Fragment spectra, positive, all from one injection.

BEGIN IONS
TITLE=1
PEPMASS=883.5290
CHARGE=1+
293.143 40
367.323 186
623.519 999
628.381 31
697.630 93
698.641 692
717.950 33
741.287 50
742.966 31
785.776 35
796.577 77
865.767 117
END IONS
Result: A weak lead: PI 38:6, C47H79O13P, [M+H]+. This scan alone may not settle the call. RT = 2576 s

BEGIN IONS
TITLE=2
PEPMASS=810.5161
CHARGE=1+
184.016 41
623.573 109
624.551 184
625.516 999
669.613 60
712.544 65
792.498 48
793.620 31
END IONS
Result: Tentative composition C44H75NO10P+. What was isolated is the M+2 isotope of that ion. RT = 2577 s

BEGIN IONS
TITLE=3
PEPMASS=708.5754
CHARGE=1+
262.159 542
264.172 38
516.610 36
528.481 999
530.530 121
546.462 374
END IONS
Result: Tentative composition C42H78NO7+. This scan alone may not settle the call. RT = 2578 s

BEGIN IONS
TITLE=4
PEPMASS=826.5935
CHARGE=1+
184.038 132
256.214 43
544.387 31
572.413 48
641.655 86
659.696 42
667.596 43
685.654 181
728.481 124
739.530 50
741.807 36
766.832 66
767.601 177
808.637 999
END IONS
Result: Composition C46H85NO9P+; not identified further. This scan alone may not settle the call. Much of the strong signal is not assigned to this ion. RT = 2579 s

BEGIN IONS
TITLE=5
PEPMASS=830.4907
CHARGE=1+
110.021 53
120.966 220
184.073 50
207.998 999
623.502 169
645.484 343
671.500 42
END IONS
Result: Fragments: 207.998 C3H8NNaO6P+, 110.021 C3H5NNaO2+. C44H74NNaO10P+; most likely C44H74NO10P as [M+Na]+. No structure assigned. Likely class: Glycerophospholipids. RT = 2587 s

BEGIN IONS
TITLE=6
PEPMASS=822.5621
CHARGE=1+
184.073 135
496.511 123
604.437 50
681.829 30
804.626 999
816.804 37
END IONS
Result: Tentative composition C46H81NO9P+. Much of the strong signal is not assigned to this ion. RT = 2591 s

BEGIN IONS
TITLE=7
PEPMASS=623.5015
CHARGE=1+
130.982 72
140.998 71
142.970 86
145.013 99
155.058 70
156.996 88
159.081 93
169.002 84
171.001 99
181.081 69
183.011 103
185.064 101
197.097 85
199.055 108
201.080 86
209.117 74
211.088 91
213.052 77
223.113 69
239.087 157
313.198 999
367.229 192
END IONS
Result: Composition C41H67O4+; not identified further. This scan alone may not settle the call. RT = 2593 s

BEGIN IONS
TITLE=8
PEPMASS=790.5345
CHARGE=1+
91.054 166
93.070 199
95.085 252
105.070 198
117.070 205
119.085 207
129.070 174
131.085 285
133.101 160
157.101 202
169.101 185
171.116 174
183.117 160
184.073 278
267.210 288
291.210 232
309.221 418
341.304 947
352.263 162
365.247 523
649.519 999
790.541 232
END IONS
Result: Fragments: 365.247 C25H33O2+, 341.304 C21H41O3+, 309.221 C22H29O+. Tentative composition C45H77NO8P+. RT = 2595 s

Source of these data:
Source: Mus musculus
Mass spectrometer: LTQ Orbitrap Velos
This injection: treatment: wild-type West Nile virus; method: LC-MS/MS lipidomics, positive mode, C18 150 mm; strain: C57BL/6J; time: 2 days; material: brain cortex; extract: MPLEx chloroform/methanol, lipid phase
Study: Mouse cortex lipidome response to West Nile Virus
